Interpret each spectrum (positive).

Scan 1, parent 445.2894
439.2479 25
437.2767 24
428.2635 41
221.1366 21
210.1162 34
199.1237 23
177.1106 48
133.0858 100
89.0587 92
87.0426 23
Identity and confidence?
Neutral losses: NH3 to 428.2635. Fragments with one fitting formula: 89.0587 C4H9O2+. Commonly read as 89.0587 (polyethylene glycol unit), though other structures fit. Eluted at 3.3 min.

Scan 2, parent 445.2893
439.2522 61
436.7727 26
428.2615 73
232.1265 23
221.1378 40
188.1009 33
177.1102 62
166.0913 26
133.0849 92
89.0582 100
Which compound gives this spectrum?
Neutral losses: NH3 to 428.2615. Eluted at 3.4 min.

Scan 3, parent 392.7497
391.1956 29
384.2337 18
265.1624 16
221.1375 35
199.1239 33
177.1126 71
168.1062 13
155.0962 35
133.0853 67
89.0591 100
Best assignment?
Fragments with one fitting formula: 89.0591 C4H9O2+. Commonly read as 89.0591 (polyethylene glycol unit), though other structures fit. Eluted at 3.2 min.

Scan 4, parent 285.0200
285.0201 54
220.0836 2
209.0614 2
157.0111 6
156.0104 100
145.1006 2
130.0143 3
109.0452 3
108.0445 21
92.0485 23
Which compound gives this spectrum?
Likely Sulfachloropyridazine, Nc1ccc(S(=O)(=O)Nc2ccc(Cl)nn2)cc1 (C10H9ClN4O2S, [M+H]+). Likely class: Benzene and substituted derivatives. Confidence 0.90. Eluted at 2.9 min.
Peak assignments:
- m/z 285.0201 C10H10ClN4O2S+ (precursor)
- m/z 156.0104 C6H6NO2S+ from *S(=O)(=O)c1ccc(N)cc1
- m/z 108.0445 C6H6NO+ (C4H4ClN3OS lost)
- m/z 92.0485 C6H6N+ from *c1ccc(N)cc1
Structure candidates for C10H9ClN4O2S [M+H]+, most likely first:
- Sulfachloropyridazine, Nc1ccc(S(=O)(=O)Nc2ccc(Cl)nn2)cc1: 0.90
- Sulfaclozine, Nc1ccc(S(=O)(=O)Nc2cncc(Cl)n2)cc1: 0.04
- none of these: 0.06

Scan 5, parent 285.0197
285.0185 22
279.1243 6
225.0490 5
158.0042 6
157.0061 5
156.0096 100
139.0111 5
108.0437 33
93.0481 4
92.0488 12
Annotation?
Tentatively Sulfaclozine, Nc1ccc(S(=O)(=O)Nc2cncc(Cl)n2)cc1 or a related isomer (C10H9ClN4O2S, [M+H]+). Likely class: Benzene and substituted derivatives. A better scan would help confirm this. Confidence 0.60. Eluted at 2.8 min.
Peak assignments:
- m/z 285.0185 C10H10ClN4O2S+ (precursor)
- m/z 157.0061 C5H5N2O2S+ (C5H5ClN2 lost)
- m/z 156.0096 C4H4N4OS+•
- m/z 108.0437 C6H6NO+ (C4H4ClN3OS lost)
- m/z 92.0488 C6H6N+ (C4H4ClN3O2S lost)
Structure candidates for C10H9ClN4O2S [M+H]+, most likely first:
- Sulfachloropyridazine, Nc1ccc(S(=O)(=O)Nc2ccc(Cl)nn2)cc1: 0.30
- Sulfaclozine, Nc1ccc(S(=O)(=O)Nc2cncc(Cl)n2)cc1: 0.30
- none of these: 0.40

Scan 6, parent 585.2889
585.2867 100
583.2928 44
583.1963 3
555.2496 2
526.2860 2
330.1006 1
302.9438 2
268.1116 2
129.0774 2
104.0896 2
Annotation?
Tentative composition C24H50KO13+. A better scan would help confirm this. Eluted at 2.9 min.

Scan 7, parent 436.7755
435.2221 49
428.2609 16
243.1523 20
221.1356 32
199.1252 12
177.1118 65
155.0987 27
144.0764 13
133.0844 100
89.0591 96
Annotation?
Fragments with one fitting formula: 89.0591 C4H9O2+. Commonly read as 89.0591 (polyethylene glycol unit), though other structures fit. Eluted at 3.3 min.

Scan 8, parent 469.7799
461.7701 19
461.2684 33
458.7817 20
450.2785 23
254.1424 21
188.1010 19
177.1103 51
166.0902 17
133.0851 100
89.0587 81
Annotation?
Fragments with one fitting formula: 89.0587 C4H9O2+. Commonly read as 89.0587 (polyethylene glycol unit), though other structures fit. Eluted at 3.4 min.

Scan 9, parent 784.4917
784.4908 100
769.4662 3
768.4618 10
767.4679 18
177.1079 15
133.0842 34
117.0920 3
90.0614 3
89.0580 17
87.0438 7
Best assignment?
Tentative composition C34H74NO18+. A better scan would help confirm this. Eluted at 3.3 min.

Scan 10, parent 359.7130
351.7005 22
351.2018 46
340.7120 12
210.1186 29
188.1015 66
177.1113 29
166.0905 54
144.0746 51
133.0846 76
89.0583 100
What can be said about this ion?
No confident match or formula. Eluted at 3.2 min.

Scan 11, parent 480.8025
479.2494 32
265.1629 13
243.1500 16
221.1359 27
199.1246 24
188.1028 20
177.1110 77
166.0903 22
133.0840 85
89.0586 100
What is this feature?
Fragments with one fitting formula: 89.0586 C4H9O2+. Commonly read as 89.0586 (polyethylene glycol unit), though other structures fit. Eluted at 3.4 min.

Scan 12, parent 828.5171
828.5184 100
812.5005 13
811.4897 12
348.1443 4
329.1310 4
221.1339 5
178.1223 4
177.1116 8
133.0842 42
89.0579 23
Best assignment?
Tentative composition C36H78NO19+. Eluted at 3.3 min.

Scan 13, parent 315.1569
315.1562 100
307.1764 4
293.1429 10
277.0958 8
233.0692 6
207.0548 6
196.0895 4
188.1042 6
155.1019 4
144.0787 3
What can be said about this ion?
Tentative composition C19H23O4+. A better scan would help confirm this. Eluted at 3.0 min.

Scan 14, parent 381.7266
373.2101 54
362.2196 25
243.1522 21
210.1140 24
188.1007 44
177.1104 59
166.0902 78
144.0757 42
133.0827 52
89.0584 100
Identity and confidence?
Fragments with one fitting formula: 144.0757 C5H10N3O2+. Eluted at 3.2 min.

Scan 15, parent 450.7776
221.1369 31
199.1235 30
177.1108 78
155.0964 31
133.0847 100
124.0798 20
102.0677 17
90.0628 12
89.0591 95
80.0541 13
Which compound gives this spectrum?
Fragments with one fitting formula: 89.0591 C4H9O2+. Commonly read as 89.0591 (polyethylene glycol unit), though other structures fit. Eluted at 3.4 min.

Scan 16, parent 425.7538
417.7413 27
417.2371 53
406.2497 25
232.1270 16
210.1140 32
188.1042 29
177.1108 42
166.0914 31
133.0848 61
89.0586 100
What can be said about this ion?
Fragments with one fitting formula: 89.0586 C4H9O2+. Commonly read as 89.0586 (polyethylene glycol unit), though other structures fit. Eluted at 3.3 min.

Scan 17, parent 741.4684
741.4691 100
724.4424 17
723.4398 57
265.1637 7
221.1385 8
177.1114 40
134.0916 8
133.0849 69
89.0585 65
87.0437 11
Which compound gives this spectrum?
Fragments with one fitting formula: 89.0585 C4H9O2+, 87.0437 C4H7O2+. Commonly read as 89.0585 (polyethylene glycol unit), though other structures fit. Eluted at 3.2 min.

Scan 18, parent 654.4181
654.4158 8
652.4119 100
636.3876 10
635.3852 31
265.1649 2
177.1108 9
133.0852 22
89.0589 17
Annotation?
[M+NH4]+ of C28H58O15; best candidate, uncertain: HO-PEG14-OH, OCCOCCOCCOCCOCCOCCOCCOCCOCCOCCOCCOCCOCCOCCO. What was isolated is the M+2 isotope of that ion. Confidence 0.65. Eluted at 3.1 min.

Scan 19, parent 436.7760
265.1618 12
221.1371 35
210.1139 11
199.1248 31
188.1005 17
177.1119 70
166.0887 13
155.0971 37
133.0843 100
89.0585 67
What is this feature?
Fragments with one fitting formula: 89.0585 C4H9O2+. Commonly read as 89.0585 (polyethylene glycol unit), though other structures fit. Eluted at 3.4 min.

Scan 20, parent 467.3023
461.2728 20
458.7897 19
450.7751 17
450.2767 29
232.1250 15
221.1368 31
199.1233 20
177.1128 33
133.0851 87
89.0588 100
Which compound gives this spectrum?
Tentative composition C26H43O7+. A better scan would help confirm this. Confidence 0.77. Eluted at 3.4 min.
Peak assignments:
- m/z 232.1250 C18H16+•

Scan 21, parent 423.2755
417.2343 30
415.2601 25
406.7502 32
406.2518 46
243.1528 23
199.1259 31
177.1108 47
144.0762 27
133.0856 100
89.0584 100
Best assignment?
Fragments with one fitting formula: 144.0762 C5H10N3O2+. Eluted at 3.3 min.

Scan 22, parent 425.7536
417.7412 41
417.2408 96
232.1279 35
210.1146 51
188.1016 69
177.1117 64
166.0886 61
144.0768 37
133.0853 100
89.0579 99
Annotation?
Not annotated. Eluted at 3.3 min.

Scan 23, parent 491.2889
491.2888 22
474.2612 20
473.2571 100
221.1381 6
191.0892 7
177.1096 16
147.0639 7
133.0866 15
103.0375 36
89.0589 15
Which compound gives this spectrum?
Tentative composition C28H44O5P+. This spectrum alone may not be enough to confirm it. Much of the strong signal is not assigned to this ion. Eluted at 2.8 min.

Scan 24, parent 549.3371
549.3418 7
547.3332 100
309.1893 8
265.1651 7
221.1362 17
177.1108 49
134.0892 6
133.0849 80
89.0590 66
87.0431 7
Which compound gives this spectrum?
Fragments with one fitting formula: 89.0590 C4H9O2+, 87.0431 C4H7O2+. Commonly read as 89.0590 (polyethylene glycol unit), though other structures fit. Eluted at 2.9 min.

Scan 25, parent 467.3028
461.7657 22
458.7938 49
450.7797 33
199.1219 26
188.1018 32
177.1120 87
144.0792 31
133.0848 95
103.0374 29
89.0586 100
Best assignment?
Tentative composition C26H43O7+. A better scan would help confirm this. Eluted at 3.4 min.

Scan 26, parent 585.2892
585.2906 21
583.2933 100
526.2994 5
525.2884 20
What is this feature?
Tentative composition C24H50KO13+. Another ion of the same compound would help confirm this. Much of the strong signal is not assigned to this ion. Eluted at 3.0 min.

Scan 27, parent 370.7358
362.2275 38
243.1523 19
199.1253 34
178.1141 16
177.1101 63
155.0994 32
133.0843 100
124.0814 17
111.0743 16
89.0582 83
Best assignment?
Unassigned. Eluted at 3.2 min.

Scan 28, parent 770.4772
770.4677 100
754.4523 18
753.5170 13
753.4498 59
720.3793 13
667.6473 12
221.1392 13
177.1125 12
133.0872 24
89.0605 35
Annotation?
Neutral losses: NH3 to 753.4498. Fragments with one fitting formula: 89.0605 C4H9O2+. Commonly read as 89.0605 (polyethylene glycol unit), though other structures fit. Eluted at 3.1 min.

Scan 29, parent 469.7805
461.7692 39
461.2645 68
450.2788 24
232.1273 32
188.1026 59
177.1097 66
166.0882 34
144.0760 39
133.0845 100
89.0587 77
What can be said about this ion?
Fragments with one fitting formula: 144.0760 C5H10N3O2+, 89.0587 C4H9O2+. Commonly read as 89.0587 (polyethylene glycol unit), though other structures fit. Eluted at 3.4 min.

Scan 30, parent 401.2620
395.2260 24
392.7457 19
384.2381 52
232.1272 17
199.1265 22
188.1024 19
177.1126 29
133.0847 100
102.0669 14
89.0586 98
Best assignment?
Tentative composition C20H37N2O6+. A better scan would help confirm this. Confidence 0.69. Eluted at 3.3 min.
Peak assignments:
- m/z 384.2381 C20H34NO6+ (NH3 lost)
- m/z 133.0847 C6H13O3+
- m/z 89.0586 C4H9O2+

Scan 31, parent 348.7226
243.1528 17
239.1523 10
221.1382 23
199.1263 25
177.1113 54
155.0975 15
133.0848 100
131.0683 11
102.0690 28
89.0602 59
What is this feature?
Fragments with one fitting formula: 89.0602 C4H9O2+. Commonly read as 89.0602 (polyethylene glycol unit), though other structures fit. Eluted at 3.2 min.

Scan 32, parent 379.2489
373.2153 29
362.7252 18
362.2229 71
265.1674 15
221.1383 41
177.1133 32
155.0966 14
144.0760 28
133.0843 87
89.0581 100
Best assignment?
Tentative composition C22H35O5+. A better scan would help confirm this. Much of the strong signal is not assigned to this ion. Eluted at 3.2 min.

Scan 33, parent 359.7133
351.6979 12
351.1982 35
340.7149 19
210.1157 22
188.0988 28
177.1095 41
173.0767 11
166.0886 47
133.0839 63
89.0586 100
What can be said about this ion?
Fragments with one fitting formula: 89.0586 C4H9O2+. Commonly read as 89.0586 (polyethylene glycol unit), though other structures fit. Eluted at 3.2 min.

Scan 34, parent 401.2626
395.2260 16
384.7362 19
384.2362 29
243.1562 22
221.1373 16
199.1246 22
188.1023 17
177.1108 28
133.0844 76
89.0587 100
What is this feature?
Tentative composition C20H37N2O6+. A better scan would help confirm this. Eluted at 3.3 min.

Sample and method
Organism or sample type: Homo sapiens
MS platform: maXis impact HD
This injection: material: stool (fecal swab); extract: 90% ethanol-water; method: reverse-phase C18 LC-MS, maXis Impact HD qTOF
Title: American Gut Phase 1 - Metabolomics
